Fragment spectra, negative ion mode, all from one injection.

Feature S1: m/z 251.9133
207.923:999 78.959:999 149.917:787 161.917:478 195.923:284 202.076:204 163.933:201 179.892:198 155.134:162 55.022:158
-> Likely inorganic or metal-containing ion. (p = 0.80). Eluted at 7.1 min. CE 30.

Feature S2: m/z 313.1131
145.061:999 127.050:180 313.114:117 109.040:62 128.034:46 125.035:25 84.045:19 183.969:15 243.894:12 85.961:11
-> Best ion formula, uncertain: C12H17N4O6-. (p = 0.54). Eluted at 7.7 min. CE 30.
Peak formulas, by exact mass: 109.040: C5H5N2O-; 127.050: C5H7N2O2-; 128.034: C5H6NO3-; 145.061: C5H9N2O3-; 313.114: C12H17N4O6- precursor

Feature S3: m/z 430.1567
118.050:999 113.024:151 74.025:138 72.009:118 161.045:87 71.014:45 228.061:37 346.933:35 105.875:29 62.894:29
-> Best ion formula, uncertain: C15H28NO13-. (p = 0.50). Eluted at 7.3 min. CE 30.
Peak formulas, by exact mass: 71.014: C3H3O2-; 72.009: C2H2NO2-; 74.025: C2H4NO2-; 113.024: C5H5O3-; 118.050: C4H8NO3-; 161.045: C6H9O5-

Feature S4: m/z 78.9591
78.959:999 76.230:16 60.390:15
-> Ion formula O3P-; adduct and structure open. Possibly formed in the source. Eluted at 7.7 min. CE 30.

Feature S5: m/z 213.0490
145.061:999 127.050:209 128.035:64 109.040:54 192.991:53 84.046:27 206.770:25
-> Likely Glutamine, NC(=O)CCC(N)C(=O)O (C5H10N2O3, [M-H+HCOONa]-). Another ion of the same compound would help confirm this. (p = 0.71). Eluted at 7.7 min. CE 30.
Peak formulas, by exact mass: 109.040: C5H5N2O-; 127.050: C5H7N2O2- (CH3NaO3 lost); 128.035: C5H6NO3- (CH4NNaO2 lost); 145.061: C5H9N2O3- (CHNaO2 lost)

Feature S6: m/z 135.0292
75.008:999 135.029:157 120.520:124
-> Ion formula C4H7O5-; adduct and structure open. Likely class: Organooxygen compounds. This scan alone may not settle the call. (p = 0.98) The spectrum may be mixed. Eluted at 7.2 min. CE 30.
Peak formulas, by exact mass: 75.008: C2H3O3- (C2H4O2 lost); 135.029: C4H7O5- precursor

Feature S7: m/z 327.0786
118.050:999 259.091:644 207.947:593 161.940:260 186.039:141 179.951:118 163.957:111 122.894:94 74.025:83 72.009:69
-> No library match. No confident formula. Eluted at 7.4 min. CE 30.

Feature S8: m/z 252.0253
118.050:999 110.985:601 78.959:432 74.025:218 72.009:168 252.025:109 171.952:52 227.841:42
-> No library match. Candidate ion formulas, none certain: C7H11NO7P- (score 0.19, explains 88%). Eluted at 7.3 min. CE 30.

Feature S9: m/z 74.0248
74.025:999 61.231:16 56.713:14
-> Ion formula C2H4NO2-; adduct and structure open. Possibly formed in the source. Eluted at 7.3 min. CE 30.

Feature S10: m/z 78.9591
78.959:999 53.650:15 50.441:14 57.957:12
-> Best ion formula, uncertain: CClO2-. This scan alone may not settle the call. Eluted at 7.5 min. CE 30.

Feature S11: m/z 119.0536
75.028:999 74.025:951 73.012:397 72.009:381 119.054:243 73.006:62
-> Ion formula C4H8NO3-; adduct and structure open. The selected precursor is its M+1 isotope peak. Eluted at 7.3 min. CE 30.

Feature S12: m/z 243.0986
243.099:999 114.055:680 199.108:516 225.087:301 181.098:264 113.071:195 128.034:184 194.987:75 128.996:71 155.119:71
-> [M-H]- of C10H16N2O5; a weak lead is Prolylglutamic acid, O=C(O)CCC(NC(=O)C1CCCN1)C(=O)O or something close to it. Likely class: Carboxylic acids and derivatives. (p = 0.58). Eluted at 7.4 min. CE 30.
Ranked candidates for C10H16N2O5 [M-H]-: Prolylglutamic acid, O=C(O)CCC(NC(=O)C1CCCN1)C(=O)O 58%; none of these 42%
Peak formulas, by exact mass: 113.071: C5H9N2O-; 114.055: C5H8NO2-; 128.034: C5H6NO3-; 155.119: C8H15N2O- (C2O4 lost); 181.098: C9H13N2O2- (CH2O3 lost); 199.108: C9H15N2O3- (CO2 lost); 225.087: C10H13N2O4- (H2O lost); 243.099: C10H15N2O5- precursor

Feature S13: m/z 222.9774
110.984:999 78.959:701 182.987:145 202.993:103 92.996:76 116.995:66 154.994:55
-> Likely inorganic or metal-containing ion. (p = 0.80). Eluted at 7.1 min. CE 30.

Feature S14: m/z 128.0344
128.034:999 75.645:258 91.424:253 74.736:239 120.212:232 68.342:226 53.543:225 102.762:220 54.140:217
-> Best ion formula, uncertain: C5H6NO3-. This scan alone may not settle the call. Some main peaks are unassigned, so the spectrum may be mixed. Eluted at 7.7 min. CE 30.

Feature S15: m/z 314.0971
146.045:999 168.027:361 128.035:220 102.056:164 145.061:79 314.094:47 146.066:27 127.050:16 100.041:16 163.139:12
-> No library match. Candidate ion formulas, none certain: C12H16N3O7- (score 0.12, explains 86%). Eluted at 7.8 min. CE 30.

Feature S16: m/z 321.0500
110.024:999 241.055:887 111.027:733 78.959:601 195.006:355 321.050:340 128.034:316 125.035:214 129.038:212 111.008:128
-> [M-H]- of C10H15N2O8P; a weak lead is Thymidine 5'-monophosphate, Cc1cn(C2CC(O)C(COP(=O)(O)O)O2)c(=O)nc1O or something close to it. Likely class: Pyrimidine nucleotides. (p = 0.62) The spectrum may be mixed. Eluted at 7.5 min. CE 30.
Ranked candidates for C10H15N2O8P [M-H]-: Thymidine 5'-monophosphate, Cc1cn(C2CC(O)C(COP(=O)(O)O)O2)c(=O)nc1O 26%; Cc1cn(C2CC(OP(=O)(O)O)C(CO)O2)c(=O)[nH]c1=O 23%; COc1ccn(C2CC(O)C(COP(=O)(O)O)O2)c(=O)n1 4%; none of these 47%
Peak formulas, by exact mass: 78.959: O3P-; 110.024: C5H4NO2-; 111.008: C5H3O3-; 125.035: C5H5N2O2-; 128.034: C5H6NO3-; 321.050: C10H14N2O8P- precursor

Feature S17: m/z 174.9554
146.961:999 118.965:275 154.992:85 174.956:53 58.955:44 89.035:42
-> Likely inorganic or metal-containing ion. (p = 0.80). Eluted at 7.7 min. CE 30.

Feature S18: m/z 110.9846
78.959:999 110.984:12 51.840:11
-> CH4O4P-; most likely CH5O4P as [M-H]-. No structure assigned. This scan alone may not settle the call. (p = 0.82). Eluted at 7.2 min. CE 30.
Ranked candidates for CH5O4P [M-H]-: Methyl dihydrogen phosphate, COP(=O)(O)O 42%; (Hydroxymethyl)phosphonic acid, O=P(O)(O)CO 15%; none of these 43%
Peak formulas, by exact mass: 78.959: O3P- (CH4O lost); 110.984: CH4O4P- precursor

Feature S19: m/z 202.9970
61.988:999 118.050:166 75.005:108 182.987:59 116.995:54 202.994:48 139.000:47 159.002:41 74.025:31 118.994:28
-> Best ion formula, uncertain: C5H3F4O4-. Some main peaks are unassigned, so the spectrum may be mixed. The spectrum may be mixed. Eluted at 7.3 min. CE 30.

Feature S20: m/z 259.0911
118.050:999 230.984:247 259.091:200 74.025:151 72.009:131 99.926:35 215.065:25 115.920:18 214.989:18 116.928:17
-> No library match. No confident formula. Eluted at 7.3 min. CE 30.

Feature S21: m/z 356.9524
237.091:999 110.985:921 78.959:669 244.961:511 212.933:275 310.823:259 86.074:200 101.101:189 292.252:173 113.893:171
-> Likely inorganic or metal-containing ion. (p = 0.80). Eluted at 7.1 min. CE 30.

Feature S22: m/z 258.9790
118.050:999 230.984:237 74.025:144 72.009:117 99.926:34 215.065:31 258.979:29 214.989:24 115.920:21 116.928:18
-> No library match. No confident formula. The spectrum may be mixed. Eluted at 7.3 min. CE 30.

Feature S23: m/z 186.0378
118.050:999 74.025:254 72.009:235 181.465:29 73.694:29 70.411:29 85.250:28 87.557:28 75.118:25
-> C5H9NNaO5-; most likely C4H9NO3 as [M-H+HCOONa]-. No structure assigned. Another ion of the same compound would help confirm this. (p = 0.83). Eluted at 7.2 min. CE 30.
Peak formulas, by exact mass: 72.009: C2H2NO2-; 74.025: C2H4NO2-; 118.050: C4H8NO3- (CHNaO2 lost)

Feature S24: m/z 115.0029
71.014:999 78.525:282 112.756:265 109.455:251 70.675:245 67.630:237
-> Best ion formula, uncertain: C4H3O4-. This scan alone may not settle the call. Some main peaks are unassigned, so the spectrum may be mixed. Eluted at 7.3 min. CE 30.

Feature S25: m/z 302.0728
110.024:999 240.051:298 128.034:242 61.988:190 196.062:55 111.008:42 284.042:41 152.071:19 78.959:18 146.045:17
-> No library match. No confident formula. The spectrum may be mixed. Eluted at 7.4 min. CE 30.

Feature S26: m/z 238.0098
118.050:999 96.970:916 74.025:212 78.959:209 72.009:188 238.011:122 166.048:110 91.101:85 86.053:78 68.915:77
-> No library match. Candidate ion formulas, none certain: C6H9NO7P- (score 0.17, explains 74%). Eluted at 7.4 min. CE 30.

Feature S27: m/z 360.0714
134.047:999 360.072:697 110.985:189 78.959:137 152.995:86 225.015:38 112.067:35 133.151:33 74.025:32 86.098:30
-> Likely COP(=O)(O)OCC1OC(n2cnc3c(N)ncnc32)C(O)C1O (C11H16N5O7P, [M-H]-). Likely class: Purine nucleotides. (p = 0.72). Eluted at 7.1 min. CE 30.
Ranked candidates for C11H16N5O7P [M-H]-: COP(=O)(O)OCC1OC(n2cnc3c(N)ncnc32)C(O)C1O 72%; COP(=O)(O)OC1C(CO)OC(n2cnc3c(N)ncnc32)C1O 3%; none of these 25%
Peak formulas, by exact mass: 78.959: O3P- metaphosphate; 110.985: CH4O4P-; 360.072: C11H15N5O7P- precursor

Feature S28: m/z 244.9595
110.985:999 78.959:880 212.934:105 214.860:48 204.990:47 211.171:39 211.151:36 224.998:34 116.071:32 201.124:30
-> Likely inorganic or metal-containing ion. (p = 0.80). Eluted at 7.1 min. CE 30.

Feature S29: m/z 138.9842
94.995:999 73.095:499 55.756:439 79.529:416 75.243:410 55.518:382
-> Ion formula C3HF2O4-; adduct and structure open. This scan alone may not settle the call. Some main peaks are unassigned, so the spectrum may be mixed. Eluted at 7.7 min. CE 30.

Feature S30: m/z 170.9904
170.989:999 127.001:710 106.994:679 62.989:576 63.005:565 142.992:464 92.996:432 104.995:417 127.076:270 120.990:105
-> Tentatively 2-(trifluoromethyl)propanedioic acid, O=C(O)C(C(=O)O)C(F)(F)F (C4H3F3O4, [M-H]-). (p = 0.55). Eluted at 7.4 min. CE 30.
Peak formulas, by exact mass: 62.989: CFO2-; 63.005: C2HF2-; 92.996: C3F3- (CH2O4 lost); 106.994: C3HF2O2- (CHFO2 lost); 127.001: C3H2F3O2- (CO2 lost); 170.989: C4H2F3O4- precursor

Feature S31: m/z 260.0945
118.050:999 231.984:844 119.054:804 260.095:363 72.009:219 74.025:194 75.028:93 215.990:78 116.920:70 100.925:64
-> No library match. No confident formula. Eluted at 7.3 min. CE 30.

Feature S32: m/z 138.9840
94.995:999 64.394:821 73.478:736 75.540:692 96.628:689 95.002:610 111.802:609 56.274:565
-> Ion formula C3HF2O4-; adduct and structure open. This scan alone may not settle the call. Some main peaks are unassigned, so the spectrum may be mixed. Eluted at 7.4 min. CE 30.

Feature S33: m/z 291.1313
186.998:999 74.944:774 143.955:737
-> Ion formula C10H19N4O6-; adduct and structure open. Another ion of the same compound would help confirm this. Some main peaks are unassigned, so the spectrum may be mixed. Eluted at 7.8 min. CE 30.

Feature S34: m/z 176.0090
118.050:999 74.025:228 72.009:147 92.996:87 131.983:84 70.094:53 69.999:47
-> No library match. No confident formula. Eluted at 7.3 min. CE 30.

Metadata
MS platform: Thermo Q Exactive HF hybrid Orbitrap
Sample: run type: pooled QC; chromatography: HILIC; XBridge BEH Amide (100 x 2.1mm,2.5um); material: HEK cells
Title: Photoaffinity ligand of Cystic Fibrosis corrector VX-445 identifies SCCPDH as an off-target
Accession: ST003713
